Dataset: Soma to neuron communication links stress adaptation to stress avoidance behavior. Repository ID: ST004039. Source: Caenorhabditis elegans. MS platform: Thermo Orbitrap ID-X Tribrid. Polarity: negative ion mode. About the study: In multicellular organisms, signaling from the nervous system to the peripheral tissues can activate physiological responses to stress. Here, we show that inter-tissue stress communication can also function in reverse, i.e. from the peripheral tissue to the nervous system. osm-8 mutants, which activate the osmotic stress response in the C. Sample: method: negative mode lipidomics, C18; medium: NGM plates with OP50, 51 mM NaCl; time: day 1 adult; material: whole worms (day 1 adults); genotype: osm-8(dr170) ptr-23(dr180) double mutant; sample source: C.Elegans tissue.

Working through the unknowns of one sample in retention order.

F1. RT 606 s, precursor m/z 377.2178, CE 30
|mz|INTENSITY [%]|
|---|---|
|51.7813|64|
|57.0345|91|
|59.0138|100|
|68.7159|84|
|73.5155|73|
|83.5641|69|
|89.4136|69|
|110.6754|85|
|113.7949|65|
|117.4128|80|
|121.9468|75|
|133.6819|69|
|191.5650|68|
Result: Composition C18H33O8-; not identified further. Much of the strong signal is not assigned to this ion.

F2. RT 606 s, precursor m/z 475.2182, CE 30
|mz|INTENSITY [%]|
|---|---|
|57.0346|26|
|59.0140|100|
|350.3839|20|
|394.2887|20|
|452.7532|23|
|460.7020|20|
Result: Ion formula probably C22H35O11-. This scan alone may not settle the call. Confidence 0.88. The spectrum may be mixed.
Assigned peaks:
  59.0140: C2H3O2-
  57.0346: C3H5O-

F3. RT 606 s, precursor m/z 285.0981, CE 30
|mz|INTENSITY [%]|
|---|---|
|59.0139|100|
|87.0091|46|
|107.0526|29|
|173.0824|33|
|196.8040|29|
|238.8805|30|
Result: Ion formula probably C13H17O7-. Confidence 0.65. The spectrum may be mixed.
Assigned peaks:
  173.0824: C8H13O4-
  87.0091: C3H3O3-
  59.0139: C2H3O2-

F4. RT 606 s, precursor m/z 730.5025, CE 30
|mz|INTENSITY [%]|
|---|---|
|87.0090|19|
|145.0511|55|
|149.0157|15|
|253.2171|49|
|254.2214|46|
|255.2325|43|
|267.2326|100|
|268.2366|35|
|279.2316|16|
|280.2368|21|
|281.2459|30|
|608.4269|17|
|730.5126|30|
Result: Ion formula probably C39H73NO9P-. This ion alone may not settle the call. Confidence 0.61.
Assigned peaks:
  267.2326: C17H31O2-
  255.2325: C16H31O2-
  253.2171: C16H29O2-
  145.0511: C6H9O4-
  87.0090: C3H3O3-

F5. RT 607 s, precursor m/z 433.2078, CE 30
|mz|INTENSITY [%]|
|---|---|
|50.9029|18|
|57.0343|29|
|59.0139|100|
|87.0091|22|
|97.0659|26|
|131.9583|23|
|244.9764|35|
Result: Ion formula probably C20H33O10-. This scan alone may not settle the call. Confidence 0.88.
Assigned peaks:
  97.0659: C6H9O-
  87.0091: C3H3O3-
  59.0139: C2H3O2-
  57.0343: C3H5O-

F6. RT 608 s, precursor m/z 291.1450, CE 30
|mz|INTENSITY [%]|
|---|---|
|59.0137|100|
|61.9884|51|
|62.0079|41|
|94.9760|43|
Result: Composition C13H23O7-; not identified further. This ion alone may not settle the call. Much of the strong signal is not assigned to this ion.

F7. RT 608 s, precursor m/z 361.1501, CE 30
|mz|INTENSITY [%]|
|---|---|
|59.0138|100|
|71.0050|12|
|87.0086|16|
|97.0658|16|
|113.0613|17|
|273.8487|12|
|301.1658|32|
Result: Composition C16H25O9-; not identified further. This scan alone may not settle the call. Confidence 0.95. The spectrum may be mixed.
Assigned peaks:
  113.0613: C6H9O2-
  97.0658: C6H9O-
  87.0086: C3H3O3-
  59.0138: C2H3O2-

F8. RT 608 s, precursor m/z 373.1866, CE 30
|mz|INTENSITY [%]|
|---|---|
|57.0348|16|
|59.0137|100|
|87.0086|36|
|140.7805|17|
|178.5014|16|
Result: Composition C18H29O8-; not identified further. Confidence 0.98.
Assigned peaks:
  87.0086: C3H3O3-
  59.0137: C2H3O2-
  57.0348: C3H5O-

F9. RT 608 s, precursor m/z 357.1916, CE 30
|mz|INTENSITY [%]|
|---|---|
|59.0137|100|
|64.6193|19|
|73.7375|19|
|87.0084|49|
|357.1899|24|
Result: Composition C18H29O7-; not identified further. Confidence 0.97.
Assigned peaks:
  357.1899: precursor
  87.0084: C3H3O3-
  59.0137: C2H3O2-

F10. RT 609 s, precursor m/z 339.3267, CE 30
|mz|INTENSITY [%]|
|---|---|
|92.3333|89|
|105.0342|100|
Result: Ion formula probably C22H43O2-. This scan alone may not settle the call. The spectrum may be mixed.

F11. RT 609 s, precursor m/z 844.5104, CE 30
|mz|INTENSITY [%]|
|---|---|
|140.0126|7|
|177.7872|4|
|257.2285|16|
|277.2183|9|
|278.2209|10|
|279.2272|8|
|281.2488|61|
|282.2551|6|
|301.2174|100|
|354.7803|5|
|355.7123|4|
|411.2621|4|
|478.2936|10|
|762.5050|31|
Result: Ion formula probably C45H76NNaO10P-. This ion alone may not settle the call. Confidence 0.84.
Assigned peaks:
  762.5050: C41H74NNaO8P- loss of C4H2O2
  301.2174: C20H29O2-
  281.2488: C18H33O2-
  277.2183: C18H29O2-

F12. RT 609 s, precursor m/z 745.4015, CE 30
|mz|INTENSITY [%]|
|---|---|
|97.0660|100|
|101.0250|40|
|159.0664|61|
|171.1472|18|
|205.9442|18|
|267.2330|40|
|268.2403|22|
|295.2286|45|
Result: No confident formula. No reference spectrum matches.

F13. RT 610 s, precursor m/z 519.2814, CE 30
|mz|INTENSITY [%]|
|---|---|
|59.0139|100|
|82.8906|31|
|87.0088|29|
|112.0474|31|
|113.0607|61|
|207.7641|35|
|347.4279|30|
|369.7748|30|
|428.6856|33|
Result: Ion formula probably C25H43O11-. This scan alone may not settle the call. Confidence 0.82.
Assigned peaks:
  113.0607: C6H9O2-
  87.0088: C3H3O3-
  59.0139: C2H3O2-

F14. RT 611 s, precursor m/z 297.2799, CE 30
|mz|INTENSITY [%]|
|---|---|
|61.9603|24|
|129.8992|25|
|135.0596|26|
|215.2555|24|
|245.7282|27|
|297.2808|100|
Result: Composition C19H37O2-; not identified further. This scan alone may not settle the call.

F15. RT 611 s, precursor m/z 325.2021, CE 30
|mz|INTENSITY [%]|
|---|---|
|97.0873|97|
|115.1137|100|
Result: Ion formula probably C18H29O5-. This ion alone may not settle the call. Confidence 0.60. The spectrum may be mixed.
Assigned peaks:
  115.1137: C7H15O-
